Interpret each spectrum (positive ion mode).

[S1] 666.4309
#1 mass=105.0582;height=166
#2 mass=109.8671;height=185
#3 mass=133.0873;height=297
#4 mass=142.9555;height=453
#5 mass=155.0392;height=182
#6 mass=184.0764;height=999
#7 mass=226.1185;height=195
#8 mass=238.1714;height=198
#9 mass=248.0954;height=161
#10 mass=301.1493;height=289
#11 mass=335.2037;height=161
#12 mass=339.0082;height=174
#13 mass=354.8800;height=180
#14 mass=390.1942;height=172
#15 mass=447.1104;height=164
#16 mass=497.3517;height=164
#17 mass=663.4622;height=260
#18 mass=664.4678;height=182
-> Ion formula probably C33H65NO10P+. This scan alone may not settle the call. RT = 7.5 min

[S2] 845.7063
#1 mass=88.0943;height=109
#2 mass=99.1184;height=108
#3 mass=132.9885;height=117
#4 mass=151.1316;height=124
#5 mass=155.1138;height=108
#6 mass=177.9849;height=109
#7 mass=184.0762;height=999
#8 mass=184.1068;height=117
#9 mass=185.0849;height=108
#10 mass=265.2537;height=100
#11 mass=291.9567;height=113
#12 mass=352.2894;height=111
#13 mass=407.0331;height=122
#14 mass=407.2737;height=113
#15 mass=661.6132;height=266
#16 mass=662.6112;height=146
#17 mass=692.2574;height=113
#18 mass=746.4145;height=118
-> Tentatively the lipid PC O-40:2 (C48H94NO7P, [M+NH4]+). This scan alone may not settle the call. (p = 0.68). RT = 9.0 min.
Fragment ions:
- 184.0762 C12H10NO+
- 265.2537 C18H33O+
- 661.6132 C43H81O4+

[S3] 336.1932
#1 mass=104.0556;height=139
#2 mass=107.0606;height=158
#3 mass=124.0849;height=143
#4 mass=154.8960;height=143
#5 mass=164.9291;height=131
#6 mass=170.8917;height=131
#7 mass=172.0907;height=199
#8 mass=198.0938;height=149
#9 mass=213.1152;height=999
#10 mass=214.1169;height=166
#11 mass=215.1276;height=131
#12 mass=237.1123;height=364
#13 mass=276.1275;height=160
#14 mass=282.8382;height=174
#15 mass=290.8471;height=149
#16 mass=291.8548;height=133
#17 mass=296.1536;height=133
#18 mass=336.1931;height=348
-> Low-mass fragments fit 107.0606 C6H7N2+. RT = 13.3 min

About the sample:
Species: Mus musculus
MS platform: maXis
This injection: extract: ethanol-water (9:1); health: healthy; genotype: germ free; sex: female; method: extraction ethanol-water (9:1); C18 positive ESI
Study: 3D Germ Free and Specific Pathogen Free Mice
Tags: mouse
